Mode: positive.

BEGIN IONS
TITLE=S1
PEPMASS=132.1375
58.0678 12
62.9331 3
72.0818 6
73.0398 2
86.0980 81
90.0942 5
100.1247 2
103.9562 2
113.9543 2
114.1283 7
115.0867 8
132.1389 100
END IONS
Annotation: Tentative composition C7H18NO+. The call may need more than this one scan. It comes off at 7.4 min.

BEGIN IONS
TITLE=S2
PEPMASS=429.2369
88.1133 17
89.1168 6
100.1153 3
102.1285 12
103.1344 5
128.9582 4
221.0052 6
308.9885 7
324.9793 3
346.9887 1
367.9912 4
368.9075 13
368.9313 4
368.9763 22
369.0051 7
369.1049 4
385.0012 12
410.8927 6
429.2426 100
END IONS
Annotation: By mass alone: 102.1285 C6H16N+, 88.1133 C5H14N+. Formula: undetermined. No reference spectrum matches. It comes off at 15.0 min.

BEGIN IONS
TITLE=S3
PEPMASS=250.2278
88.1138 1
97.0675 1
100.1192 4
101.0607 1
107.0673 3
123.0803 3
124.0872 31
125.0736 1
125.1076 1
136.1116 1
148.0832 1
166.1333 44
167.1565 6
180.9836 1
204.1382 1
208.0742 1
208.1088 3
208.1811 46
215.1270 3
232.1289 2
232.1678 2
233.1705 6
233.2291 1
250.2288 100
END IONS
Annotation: Likely formula C15H27N3 ([M+H]+, ion C15H28N3+). It comes off at 20.0 min.
Assigned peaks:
  124.0872 C6H10N3+ loss of C9H18
  166.1333 C9H16N3+ loss of C6H12
  208.1811 C12H22N3+ loss of C3H6
  250.2288 precursor

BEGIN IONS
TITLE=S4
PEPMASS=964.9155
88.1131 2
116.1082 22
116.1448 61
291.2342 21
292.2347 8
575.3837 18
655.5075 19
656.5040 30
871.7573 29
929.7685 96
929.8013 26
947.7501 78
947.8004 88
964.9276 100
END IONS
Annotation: By mass alone: 116.1448 C7H18N+, 116.1082 C6H14NO+. Formula: undetermined. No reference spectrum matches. It comes off at 10.9 min.

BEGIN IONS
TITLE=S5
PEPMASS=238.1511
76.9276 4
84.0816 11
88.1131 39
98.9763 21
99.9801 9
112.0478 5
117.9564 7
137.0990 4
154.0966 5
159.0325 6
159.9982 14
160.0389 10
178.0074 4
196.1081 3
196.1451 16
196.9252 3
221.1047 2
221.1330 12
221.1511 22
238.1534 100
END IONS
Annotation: Formula: undetermined. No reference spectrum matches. It comes off at 9.1 min.

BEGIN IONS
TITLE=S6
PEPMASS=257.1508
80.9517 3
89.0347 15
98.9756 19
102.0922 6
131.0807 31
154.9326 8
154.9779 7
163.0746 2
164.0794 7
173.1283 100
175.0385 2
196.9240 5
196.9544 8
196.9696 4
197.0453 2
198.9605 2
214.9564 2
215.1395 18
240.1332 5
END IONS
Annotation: Mass differences fit C2H2O to 215.1395. By mass alone: 102.0922 C5H12NO+. Formula candidates: C12H21N2O4+ 0.13. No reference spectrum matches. It comes off at 12.3 min.

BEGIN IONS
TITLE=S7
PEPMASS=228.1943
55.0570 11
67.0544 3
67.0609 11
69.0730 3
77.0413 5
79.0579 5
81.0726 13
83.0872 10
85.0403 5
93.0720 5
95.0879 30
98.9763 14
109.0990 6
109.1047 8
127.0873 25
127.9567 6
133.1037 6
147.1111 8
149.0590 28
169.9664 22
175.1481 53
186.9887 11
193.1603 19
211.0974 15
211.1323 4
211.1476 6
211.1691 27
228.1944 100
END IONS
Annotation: Mass differences fit NH3 to 211.1691. By mass alone: 67.0544 C5H7+. Formula: undetermined. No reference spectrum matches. It comes off at 20.0 min.

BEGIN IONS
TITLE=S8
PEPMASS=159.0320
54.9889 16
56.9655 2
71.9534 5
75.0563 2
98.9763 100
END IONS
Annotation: Likely inorganic or metal-containing ion. It comes off at 6.9 min.

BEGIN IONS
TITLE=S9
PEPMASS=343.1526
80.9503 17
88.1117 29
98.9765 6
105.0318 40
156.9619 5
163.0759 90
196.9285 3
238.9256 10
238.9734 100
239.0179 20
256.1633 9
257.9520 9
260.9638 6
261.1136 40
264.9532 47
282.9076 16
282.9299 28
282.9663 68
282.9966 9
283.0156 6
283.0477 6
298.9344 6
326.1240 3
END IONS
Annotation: Tentative composition C20H23O5+. It comes off at 11.5 min.

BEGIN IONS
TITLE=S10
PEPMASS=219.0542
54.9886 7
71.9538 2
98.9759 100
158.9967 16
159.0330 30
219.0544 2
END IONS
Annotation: Likely metal adduct ion. It comes off at 19.7 min.

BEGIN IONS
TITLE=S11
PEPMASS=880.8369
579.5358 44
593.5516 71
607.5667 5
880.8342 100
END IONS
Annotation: Likely formula C55H106O6 ([M+NH4]+, ion C55H110NO6+). A better scan would help confirm this. It comes off at 11.0 min.
Assigned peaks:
  579.5358 C37H71O4+
  593.5516 C38H73O4+
  607.5667 C39H75O4+
  880.8342 precursor

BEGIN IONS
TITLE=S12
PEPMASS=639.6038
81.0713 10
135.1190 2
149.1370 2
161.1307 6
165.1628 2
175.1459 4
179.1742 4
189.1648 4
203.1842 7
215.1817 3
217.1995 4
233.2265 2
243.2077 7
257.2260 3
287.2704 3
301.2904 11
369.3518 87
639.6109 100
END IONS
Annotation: By mass alone: 81.0713 C6H9+. Formula candidates: C44H79O2+ 0.40. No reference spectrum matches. It comes off at 11.0 min.

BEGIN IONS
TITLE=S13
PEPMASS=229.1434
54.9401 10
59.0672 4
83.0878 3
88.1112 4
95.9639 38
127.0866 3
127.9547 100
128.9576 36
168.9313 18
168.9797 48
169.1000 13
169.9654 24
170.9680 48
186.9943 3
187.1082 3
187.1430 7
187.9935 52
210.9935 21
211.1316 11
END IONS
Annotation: Tentative composition C12H21O4+. The call may need more than this one scan. Some main peaks are unassigned, so the spectrum may be mixed. It comes off at 15.4 min.

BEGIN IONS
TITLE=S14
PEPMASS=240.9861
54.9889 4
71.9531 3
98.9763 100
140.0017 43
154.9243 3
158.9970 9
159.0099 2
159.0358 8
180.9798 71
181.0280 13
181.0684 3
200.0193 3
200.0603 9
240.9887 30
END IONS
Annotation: Likely metal adduct ion. It comes off at 18.2 min.

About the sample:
Material: lipid standards
Method: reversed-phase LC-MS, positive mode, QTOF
Run type: standard
Study: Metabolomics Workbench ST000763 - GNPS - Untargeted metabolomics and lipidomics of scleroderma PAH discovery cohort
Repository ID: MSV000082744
